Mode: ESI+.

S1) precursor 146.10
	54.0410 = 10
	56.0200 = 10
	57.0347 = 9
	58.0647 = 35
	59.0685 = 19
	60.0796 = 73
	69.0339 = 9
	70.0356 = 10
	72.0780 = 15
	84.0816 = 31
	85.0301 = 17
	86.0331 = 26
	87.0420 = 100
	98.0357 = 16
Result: Reads as inorganic or metal-containing ion. This scan alone may not settle the call. RT = 71 s

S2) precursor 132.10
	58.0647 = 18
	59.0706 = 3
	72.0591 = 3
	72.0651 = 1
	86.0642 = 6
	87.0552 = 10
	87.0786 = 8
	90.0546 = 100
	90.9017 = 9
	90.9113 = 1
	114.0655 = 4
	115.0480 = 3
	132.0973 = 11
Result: Low-mass fragments fit 90.0546 C3H8NO2+, 87.0552 C3H7N2O+, 58.0647 C3H8N+. The spectrum may be mixed. RT = 71 s

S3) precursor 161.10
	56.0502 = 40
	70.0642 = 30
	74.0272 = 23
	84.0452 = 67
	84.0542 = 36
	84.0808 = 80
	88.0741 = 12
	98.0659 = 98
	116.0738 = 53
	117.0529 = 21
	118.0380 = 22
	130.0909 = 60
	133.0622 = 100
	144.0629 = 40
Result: Reads as inorganic or metal-containing ion. This scan alone may not settle the call. RT = 71 s

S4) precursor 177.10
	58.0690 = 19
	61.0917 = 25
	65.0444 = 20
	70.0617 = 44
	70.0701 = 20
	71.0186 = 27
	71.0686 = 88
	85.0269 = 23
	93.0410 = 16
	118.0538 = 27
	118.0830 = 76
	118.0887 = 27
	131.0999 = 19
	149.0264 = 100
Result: Reads as inorganic or metal-containing ion. This scan alone may not settle the call. RT = 71 s

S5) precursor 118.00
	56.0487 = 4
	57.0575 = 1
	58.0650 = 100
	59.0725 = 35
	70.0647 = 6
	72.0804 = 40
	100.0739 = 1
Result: Reads as inorganic or metal-containing ion. This scan alone may not settle the call. RT = 71 s

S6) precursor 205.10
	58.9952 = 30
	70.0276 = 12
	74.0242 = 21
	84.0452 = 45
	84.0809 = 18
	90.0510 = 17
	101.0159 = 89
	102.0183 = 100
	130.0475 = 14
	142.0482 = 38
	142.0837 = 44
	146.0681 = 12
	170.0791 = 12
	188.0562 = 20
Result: Reads as inorganic or metal-containing ion. This scan alone may not settle the call. RT = 72 s

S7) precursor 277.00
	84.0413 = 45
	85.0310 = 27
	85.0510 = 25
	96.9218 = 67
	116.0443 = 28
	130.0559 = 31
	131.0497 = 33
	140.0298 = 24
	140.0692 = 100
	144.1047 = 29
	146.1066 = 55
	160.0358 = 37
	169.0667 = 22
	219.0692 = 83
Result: Reads as inorganic or metal-containing ion. This scan alone may not settle the call. RT = 72 s

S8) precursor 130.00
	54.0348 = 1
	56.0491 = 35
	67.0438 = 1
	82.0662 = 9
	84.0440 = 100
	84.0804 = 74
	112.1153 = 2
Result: Reads as inorganic or metal-containing ion. This scan alone may not settle the call. RT = 72 s

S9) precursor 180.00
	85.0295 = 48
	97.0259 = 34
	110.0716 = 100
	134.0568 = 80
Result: Reads as inorganic or metal-containing ion. This scan alone may not settle the call. RT = 72 s

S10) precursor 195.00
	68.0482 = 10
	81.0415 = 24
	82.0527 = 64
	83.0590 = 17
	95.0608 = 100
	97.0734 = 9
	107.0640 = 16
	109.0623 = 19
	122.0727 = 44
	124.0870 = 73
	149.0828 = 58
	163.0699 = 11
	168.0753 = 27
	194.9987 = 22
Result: Unassigned. The spectrum may be mixed. RT = 72 s

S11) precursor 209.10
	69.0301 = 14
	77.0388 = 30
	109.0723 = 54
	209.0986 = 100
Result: Reads as inorganic or metal-containing ion. This scan alone may not settle the call. RT = 72 s

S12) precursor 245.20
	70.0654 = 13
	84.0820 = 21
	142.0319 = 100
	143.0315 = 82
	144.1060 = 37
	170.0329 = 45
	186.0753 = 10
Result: Reads as inorganic or metal-containing ion. This scan alone may not settle the call. RT = 72 s

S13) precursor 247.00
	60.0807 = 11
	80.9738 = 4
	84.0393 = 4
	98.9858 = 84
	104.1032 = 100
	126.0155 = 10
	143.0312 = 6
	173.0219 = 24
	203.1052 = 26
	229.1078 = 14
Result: Reads as inorganic or metal-containing ion. This scan alone may not settle the call. RT = 72 s

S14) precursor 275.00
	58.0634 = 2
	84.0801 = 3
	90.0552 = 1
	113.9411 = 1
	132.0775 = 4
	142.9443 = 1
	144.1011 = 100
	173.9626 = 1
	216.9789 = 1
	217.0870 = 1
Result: Reads as inorganic or metal-containing ion. This scan alone may not settle the call. RT = 72 s

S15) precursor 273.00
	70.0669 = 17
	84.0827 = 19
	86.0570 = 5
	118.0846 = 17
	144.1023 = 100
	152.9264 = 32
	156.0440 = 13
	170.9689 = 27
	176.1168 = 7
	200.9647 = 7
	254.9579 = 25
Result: Reads as inorganic or metal-containing ion. This scan alone may not settle the call. RT = 72 s

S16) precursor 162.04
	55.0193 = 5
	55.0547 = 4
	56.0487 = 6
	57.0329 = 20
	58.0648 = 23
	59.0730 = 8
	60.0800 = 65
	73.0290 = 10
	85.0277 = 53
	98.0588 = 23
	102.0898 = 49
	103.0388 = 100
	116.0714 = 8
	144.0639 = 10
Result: Low-mass fragments fit 103.0388 C4H7O3+, 58.0648 C3H8N+. RT = 73 s

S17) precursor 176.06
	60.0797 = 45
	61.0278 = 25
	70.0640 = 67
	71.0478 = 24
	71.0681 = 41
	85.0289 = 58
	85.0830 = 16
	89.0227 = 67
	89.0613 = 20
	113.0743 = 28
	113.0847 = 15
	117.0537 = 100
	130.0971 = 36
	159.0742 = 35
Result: Reads as inorganic or metal-containing ion. This scan alone may not settle the call. RT = 73 s

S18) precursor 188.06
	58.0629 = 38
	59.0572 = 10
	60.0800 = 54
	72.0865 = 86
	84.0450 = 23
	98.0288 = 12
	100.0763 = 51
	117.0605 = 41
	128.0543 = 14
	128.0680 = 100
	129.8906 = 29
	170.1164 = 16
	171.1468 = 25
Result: Reads as inorganic or metal-containing ion. This scan alone may not settle the call. RT = 73 s

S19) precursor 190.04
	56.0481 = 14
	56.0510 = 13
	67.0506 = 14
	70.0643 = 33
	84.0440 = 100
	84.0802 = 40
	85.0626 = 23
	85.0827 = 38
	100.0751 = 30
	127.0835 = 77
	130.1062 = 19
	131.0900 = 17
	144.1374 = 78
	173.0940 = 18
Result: Reads as inorganic or metal-containing ion. This scan alone may not settle the call. RT = 73 s

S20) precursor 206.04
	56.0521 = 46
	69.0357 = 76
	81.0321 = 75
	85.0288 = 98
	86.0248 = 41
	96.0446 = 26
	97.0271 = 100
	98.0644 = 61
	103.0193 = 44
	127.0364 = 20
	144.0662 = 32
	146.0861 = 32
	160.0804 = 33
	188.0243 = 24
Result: Reads as inorganic or metal-containing ion. This scan alone may not settle the call. RT = 73 s

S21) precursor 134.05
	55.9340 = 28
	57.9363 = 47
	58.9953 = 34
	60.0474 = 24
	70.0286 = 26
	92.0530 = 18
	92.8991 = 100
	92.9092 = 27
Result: Reads as inorganic or metal-containing ion. RT = 73 s

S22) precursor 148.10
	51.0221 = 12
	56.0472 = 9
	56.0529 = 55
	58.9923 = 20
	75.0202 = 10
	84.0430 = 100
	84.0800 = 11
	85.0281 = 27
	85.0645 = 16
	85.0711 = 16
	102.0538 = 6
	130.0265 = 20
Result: Reads as inorganic or metal-containing ion. This scan alone may not settle the call. RT = 73 s

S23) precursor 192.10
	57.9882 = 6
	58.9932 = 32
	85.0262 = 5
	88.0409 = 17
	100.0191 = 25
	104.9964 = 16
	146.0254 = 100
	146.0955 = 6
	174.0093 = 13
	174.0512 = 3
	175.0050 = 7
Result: Reads as inorganic or metal-containing ion. This scan alone may not settle the call. RT = 73 s

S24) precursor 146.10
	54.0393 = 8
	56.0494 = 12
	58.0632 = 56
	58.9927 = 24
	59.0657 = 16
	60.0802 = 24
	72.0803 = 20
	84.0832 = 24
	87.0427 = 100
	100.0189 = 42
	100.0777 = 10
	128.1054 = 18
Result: Reads as inorganic or metal-containing ion. This scan alone may not settle the call. The spectrum may be mixed. RT = 74 s

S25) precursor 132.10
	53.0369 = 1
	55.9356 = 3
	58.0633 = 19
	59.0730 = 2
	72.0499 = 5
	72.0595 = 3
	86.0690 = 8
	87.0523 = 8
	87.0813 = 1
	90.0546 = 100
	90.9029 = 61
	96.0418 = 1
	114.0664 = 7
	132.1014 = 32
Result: Low-mass fragments fit 90.0546 C3H8NO2+. The spectrum may be mixed. RT = 74 s

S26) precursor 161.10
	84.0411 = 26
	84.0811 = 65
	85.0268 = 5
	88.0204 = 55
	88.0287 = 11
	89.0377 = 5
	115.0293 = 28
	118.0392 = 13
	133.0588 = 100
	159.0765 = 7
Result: Reads as inorganic or metal-containing ion. This scan alone may not settle the call. RT = 74 s

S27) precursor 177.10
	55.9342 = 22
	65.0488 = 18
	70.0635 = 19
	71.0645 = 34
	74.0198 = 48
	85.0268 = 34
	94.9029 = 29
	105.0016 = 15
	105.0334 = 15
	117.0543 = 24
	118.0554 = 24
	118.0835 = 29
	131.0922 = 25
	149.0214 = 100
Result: Reads as inorganic or metal-containing ion. This scan alone may not settle the call. RT = 74 s

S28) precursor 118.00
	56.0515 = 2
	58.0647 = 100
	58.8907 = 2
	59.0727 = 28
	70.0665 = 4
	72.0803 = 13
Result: Reads as inorganic or metal-containing ion. This scan alone may not settle the call. RT = 74 s

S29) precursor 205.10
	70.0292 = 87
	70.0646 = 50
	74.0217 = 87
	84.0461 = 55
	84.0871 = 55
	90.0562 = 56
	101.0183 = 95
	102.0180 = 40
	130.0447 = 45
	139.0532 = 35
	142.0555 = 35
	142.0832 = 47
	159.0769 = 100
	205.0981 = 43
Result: Reads as inorganic or metal-containing ion. This scan alone may not settle the call. RT = 74 s

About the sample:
Organism: Mus musculus
Instrument: ABI Sciex 5600 TripleTOF
Preparation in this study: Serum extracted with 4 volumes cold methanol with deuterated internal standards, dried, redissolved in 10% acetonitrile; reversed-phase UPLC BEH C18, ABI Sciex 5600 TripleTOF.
Treatment: none (chow diet)
Genotype: Ahr heterozygous (Ahr+/-)
Material: serum
Sample: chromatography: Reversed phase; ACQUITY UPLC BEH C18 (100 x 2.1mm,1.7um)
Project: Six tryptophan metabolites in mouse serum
